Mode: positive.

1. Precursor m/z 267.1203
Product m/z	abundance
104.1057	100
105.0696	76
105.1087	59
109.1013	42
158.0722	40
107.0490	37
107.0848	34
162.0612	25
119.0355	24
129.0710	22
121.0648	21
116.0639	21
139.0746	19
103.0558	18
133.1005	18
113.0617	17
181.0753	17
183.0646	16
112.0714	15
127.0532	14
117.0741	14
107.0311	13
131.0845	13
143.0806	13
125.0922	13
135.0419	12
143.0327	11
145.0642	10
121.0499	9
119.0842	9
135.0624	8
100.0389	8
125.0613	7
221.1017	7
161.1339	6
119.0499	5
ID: Tentative composition C14H19O5+. This spectrum alone may not be enough to confirm it. Retention time: 332 s.

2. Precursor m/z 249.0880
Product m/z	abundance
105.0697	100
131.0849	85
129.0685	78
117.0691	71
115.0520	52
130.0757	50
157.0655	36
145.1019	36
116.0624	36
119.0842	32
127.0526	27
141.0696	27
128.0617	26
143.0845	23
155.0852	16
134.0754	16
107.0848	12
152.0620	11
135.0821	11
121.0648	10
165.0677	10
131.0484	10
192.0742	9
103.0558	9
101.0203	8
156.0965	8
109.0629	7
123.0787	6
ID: Fragments with one fitting formula: 155.0852 C12H11+, 141.0696 C11H9+, 131.0849 C10H11+, 105.0697 C8H9+. Tentative formulas, best first: C12H13N2O4+, score 0.19; C15H14NaO2+, score 0.10. Retention time: 336 s.

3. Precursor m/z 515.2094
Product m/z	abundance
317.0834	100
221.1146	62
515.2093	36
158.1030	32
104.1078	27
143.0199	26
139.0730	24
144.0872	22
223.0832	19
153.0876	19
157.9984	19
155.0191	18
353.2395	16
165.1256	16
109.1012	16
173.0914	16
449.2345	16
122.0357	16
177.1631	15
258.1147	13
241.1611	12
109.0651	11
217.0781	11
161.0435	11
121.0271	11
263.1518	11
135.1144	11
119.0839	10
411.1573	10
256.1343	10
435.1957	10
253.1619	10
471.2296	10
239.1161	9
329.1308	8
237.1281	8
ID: Tentative composition C22H36NaO12+. Another ion of the same compound would help confirm this. Confidence 0.79. Retention time: 337 s.
Assigned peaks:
  m/z 109.0651 C7H9O+
  m/z 109.1012 C8H13+
  m/z 121.0271 C7H5O2+
  m/z 139.0730 C6H12NaO2+
  m/z 153.0876 C7H14NaO2+
  m/z 155.0191 C3H7O7+
  m/z 161.0435 C6H9O5+
  m/z 177.1631 C13H21+
  m/z 237.1281 C17H17O+
  m/z 253.1619 C11H25O6+
  m/z 435.1957 C21H32NaO8+ (loss of CH4O4)
  m/z 515.2093 C22H36NaO12+ precursor

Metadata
Sample origin: Oldenlandia diffusa
Instrument: 6545 Q-TOF LC/MS
Preparation in this study: 50% ethanol extract; LC-Q-TOF (Agilent 6545), positive ion mode, data-dependent acquisition.
Material: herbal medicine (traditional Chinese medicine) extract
Extract: 50% ethanol
Study: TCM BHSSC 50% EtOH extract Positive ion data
